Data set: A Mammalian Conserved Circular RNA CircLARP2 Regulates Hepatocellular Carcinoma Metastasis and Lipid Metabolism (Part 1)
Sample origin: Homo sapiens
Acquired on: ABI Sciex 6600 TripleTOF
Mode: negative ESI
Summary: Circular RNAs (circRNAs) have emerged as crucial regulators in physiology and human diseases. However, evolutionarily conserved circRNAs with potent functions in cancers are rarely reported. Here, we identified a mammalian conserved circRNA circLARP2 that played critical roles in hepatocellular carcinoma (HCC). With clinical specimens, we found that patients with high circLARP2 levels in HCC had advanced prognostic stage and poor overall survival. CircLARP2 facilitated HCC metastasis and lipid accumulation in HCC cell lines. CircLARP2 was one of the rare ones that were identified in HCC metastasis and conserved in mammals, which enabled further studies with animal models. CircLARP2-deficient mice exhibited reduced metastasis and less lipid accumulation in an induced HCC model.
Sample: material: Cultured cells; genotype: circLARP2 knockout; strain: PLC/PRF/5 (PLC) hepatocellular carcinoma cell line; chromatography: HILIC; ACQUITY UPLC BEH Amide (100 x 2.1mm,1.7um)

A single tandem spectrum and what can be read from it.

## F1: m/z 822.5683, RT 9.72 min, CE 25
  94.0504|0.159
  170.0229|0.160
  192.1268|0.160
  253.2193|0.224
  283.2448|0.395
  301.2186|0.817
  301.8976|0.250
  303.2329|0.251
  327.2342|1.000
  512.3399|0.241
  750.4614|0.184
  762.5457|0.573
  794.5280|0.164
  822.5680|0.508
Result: Best ion formula, uncertain: C46H81NO9P-.
Peak assignments: 94.0504 C2H8NO3-; 170.0229 C3H9NO5P-; 283.2448 C21H31-; 301.2186 C20H29O2-; 303.2329 C20H31O2-; 327.2342 C22H31O2-; 512.3399 C31H46NO5-; 762.5457 C44H77NO7P- (loss of C2H4O2); 822.5680 precursor
